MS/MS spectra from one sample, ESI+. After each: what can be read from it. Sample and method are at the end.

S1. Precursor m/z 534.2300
137.0597|100.0 = C8H9O2+; 161.0598|68.8 = C10H9O2+; 193.0859|38.9 = C11H13O3+; 271.0962|31.1 = C16H15O4+; 133.0647|15.8 = C9H9O+; 167.0703|9.6 = C9H11O3+; 297.1115|9.4 = C18H17O4+; 315.1217|9.2 = C18H19O5+; 105.0699|8.4 = C8H9+; 285.1116|7.9 = C17H17O4+; 162.0632|7.8; 138.0630|7.3; 149.0596|7.0 = C9H9O2+; 127.0389|6.0 = C6H7O3+; 181.0496|6.0 = C9H9O4+; 272.0997|5.4; 179.0703|5.4 = C10H11O3+; 147.0440|5.2 = C9H7O2+; 85.0285|4.6 = C4H5O2+; 194.0894|4.3; 287.0798|4.2; 273.1115|4.1 = C16H17O4+
Result: C27H36NO10+; most likely C27H32O10 as [M+NH4]+. No structure assigned. (p = 0.79). tR 113 s.
Chance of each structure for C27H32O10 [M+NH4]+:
- COc1cc(C(O)C(CO)Oc2ccc(C(O)C(CO)c3ccc(O)c(OC)c3)cc2OC)ccc1O (0.18)
- not listed (0.82)

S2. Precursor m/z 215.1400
154.1226|100.0 = C9H16NO+ (CH3NO2 lost); 179.1066|40.9; 151.1118|39.8; 172.1332|33.6 = C9H18NO2+ (HNCO lost); 137.0961|31.8 = C9H13O+ (CH6N2O2 lost); 109.1011|25.9 = C8H13+; 197.1162|21.8; 111.0804|20.8 = C7H11O+; 101.0597|19.7 = C5H9O2+; 155.1065|19.3 = C9H15O2+ (CH4N2O lost); 95.0855|16.4 = C7H11+; 133.1011|14.9; 119.0855|14.9 = C9H11+ (CH8N2O3 lost); 139.0753|14.3 = C8H11O2+ (C2H8N2O lost); 215.1414|13.9 = precursor; 99.0440|13.6 = C5H7O2+; 129.0545|12.4 = C6H9O3+ (C4H10N2 lost); 155.1259|11.4; 56.0499|11.3 = C3H6N+; 93.0698|10.5 = C7H9+; 141.0546|10.4 = C7H9O3+ (C3H10N2 lost); 67.0545|9.2 = C5H7+; 109.0647|8.9 = C7H9O+; 107.0855|8.8 = C8H11+; 69.0701|8.4 = C5H9+; 95.0491|8.3 = C6H7O+; 81.0700|7.2 = C6H9+; 123.0804|6.9; 61.0400|6.9; 114.0913|6.8 = C6H12NO+; 127.0752|6.5 = C7H11O2+ (C3H8N2O lost); 83.0856|6.4 = C6H11+; 55.0546|5.8 = C4H7+; 161.0961|5.7; 152.1154|5.3; 71.0494|5.1 = C4H7O+
Result: C10H19N2O3+; most likely C10H18N2O3 as [M+H]+. No structure assigned. This scan alone may not settle the call. (p = 0.81). tR 113 s.
Chance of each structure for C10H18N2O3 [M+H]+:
- Dethiobiotin, CC1NC(=O)NC1CCCCCC(=O)O (0.32)
- 2-[1-[(carbamoylamino)methyl]cyclohexyl]acetic acid, NC(=O)NCC1(CC(=O)O)CCCCC1 (0.03)
- not listed (0.65)

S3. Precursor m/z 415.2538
89.0597|100.0 = C4H9O2+ from *CCOCCO; 133.0860|48.3; 202.1074|26.7; 216.1232|25.8; 123.1168|15.8 = C9H15+; 99.0440|10.3 = C5H7O2+; 177.1120|8.6 = C8H17O4+ from *CCOCCOCCOCCO; 159.0653|6.7 = C7H11O4+; 87.0441|5.8 = C4H7O2+; 145.0495|5.5 = C6H9O4+; 81.0701|4.5 = C6H9+; 249.1120|4.4
Result: [M+H]+ of C18H38O10, probably Nonaethylene glycol, OCCOCCOCCOCCOCCOCCOCCOCCOCCO. Class: Organooxygen compounds. (p = 0.86). tR 112 s.
Chance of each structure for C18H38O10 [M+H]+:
- Nonaethylene glycol, OCCOCCOCCOCCOCCOCCOCCOCCOCCO (0.86)
- not listed (0.14)

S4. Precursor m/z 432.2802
89.0597|100.0 = C4H9O2+ from *CCOCCO; 133.0859|60.2; 177.1121|16.0 = C8H17O4+ from *CCOCCOCCOCCO; 415.2539|10.9 = C18H39O10+ (NH3 lost); 87.0441|5.2 = C4H7O2+; 90.0630|4.2
Result: [M+NH4]+ of C18H38O10, probably Nonaethylene glycol, OCCOCCOCCOCCOCCOCCOCCOCCOCCO. Class: Organooxygen compounds. (p = 0.88). tR 112 s.
Chance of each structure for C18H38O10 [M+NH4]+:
- Nonaethylene glycol, OCCOCCOCCOCCOCCOCCOCCOCCOCCO (0.88)
- not listed (0.12)

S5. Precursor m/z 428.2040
184.0733|100.0 = C5H15NO4P+; 104.1069|94.7 = C5H14NO+; 428.2036|18.3 = precursor; 86.0965|16.0 = C5H12N+; 410.1932|6.0 = C17H33NO8P+ (H2O lost); 185.0767|5.1; 124.9997|4.9 = C2H6O4P+; 103.0389|4.9 = C4H7O3+; 105.1102|4.6; 60.0812|4.6 = C3H10N+
Result: Probably LPC 9:1;O2, C17H34NO9P, as [M+H]+. (p = 0.77). tR 113 s.

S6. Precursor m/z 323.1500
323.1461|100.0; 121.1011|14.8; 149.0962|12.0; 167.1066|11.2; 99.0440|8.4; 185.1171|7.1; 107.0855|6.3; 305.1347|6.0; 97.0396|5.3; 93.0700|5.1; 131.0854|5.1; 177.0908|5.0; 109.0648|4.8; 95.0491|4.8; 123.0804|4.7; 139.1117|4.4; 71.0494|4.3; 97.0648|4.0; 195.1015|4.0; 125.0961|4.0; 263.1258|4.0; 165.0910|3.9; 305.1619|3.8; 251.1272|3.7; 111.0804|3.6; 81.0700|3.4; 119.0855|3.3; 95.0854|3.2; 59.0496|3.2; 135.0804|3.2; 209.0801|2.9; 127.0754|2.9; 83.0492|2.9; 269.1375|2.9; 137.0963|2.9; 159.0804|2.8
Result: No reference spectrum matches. Candidate ion formulas, none certain: C17H23O6+ 0.10. Small ions: 139.1117 C9H15O+, 137.0963 C9H13O+, 131.0854 C10H11+, 127.0754 C7H11O2+, 119.0855 C9H11+, 109.0648 C7H9O+, 107.0855 C8H11+, 97.0648 C6H9O+, 97.0396 C4H5N2O+, 95.0854 C7H11+, 93.0700 C7H9+, 83.0492 C5H7O+, 81.0700 C6H9+, 71.0494 C4H7O+, 59.0496 C3H7O+. tR 113 s.

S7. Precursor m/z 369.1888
369.1884|100.0 = precursor; 207.1381|45.1 = C13H19O2+; 191.1431|31.5 = C13H19O+; 149.0962|27.4; 189.1274|23.4 = C13H17O+; 85.0285|20.8 = C4H5O2+; 163.1118|18.4 = C11H15O+; 351.1782|8.7; 250.1157|8.6; 69.0338|7.9 = C4H5O+; 127.0389|7.8 = C6H7O3+; 83.0491|7.5 = C5H7O+; 151.1119|7.5 = C10H15O+; 99.0441|7.4 = C5H7O2+; 351.2159|6.9; 97.0285|6.6 = C5H5O2+; 220.1052|6.4; 107.0855|6.1 = C8H11+; 109.0647|6.0 = C7H9O+; 208.1420|5.9; 145.0495|5.7 = C6H9O4+; 167.0700|5.5 = C9H11O3+; 81.0700|4.7 = C6H9+; 192.1464|4.7; 161.0965|4.6 = C11H13O+; 71.0494|4.6 = C4H7O+; 127.0752|4.6 = C7H11O2+; 135.0806|4.6; 219.1023|4.4 = C13H15O3+; 187.0754|4.4 = C12H11O2+; 179.1070|4.3 = C11H15O2+; 95.0492|4.2 = C6H7O+; 188.0787|4.2; 137.0965|4.2 = C9H13O+; 119.0855|4.0 = C9H11+; 232.1061|4.0
Result: Ion formula probably C19H29O7+. This scan alone may not settle the call. (p = 0.85). tR 110 s.

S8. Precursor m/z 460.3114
89.0598|100.0 = C4H9O2+; 133.0860|74.8; 177.1122|25.2 = C8H17O4+; 415.2539|23.5 = C18H39O10+ (C2H7N lost); 215.1391|6.6; 460.3129|6.3 = precursor; 87.0441|6.2 = C4H7O2+; 134.0892|5.7; 416.2576|5.0; 221.1393|4.9 = C10H21O5+
Result: Tentatively PEG-10EO, CCOCCOCCOCCOCCOCCOCCOCCOCCOCCO (C20H42O10, [M+NH4]+). Class: Organooxygen compounds. (p = 0.55). tR 112 s.
Chance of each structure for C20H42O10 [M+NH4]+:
- PEG-10EO, CCOCCOCCOCCOCCOCCOCCOCCOCCOCCO (0.55)
- not listed (0.45)

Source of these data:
Source: Homo sapiens
MS platform: Q Exactive
This injection: time: day 5; extract: ethanol-water (9:1); material: oral cavity swab; method: C18 reverse phase, positive ESI, Q Exactive
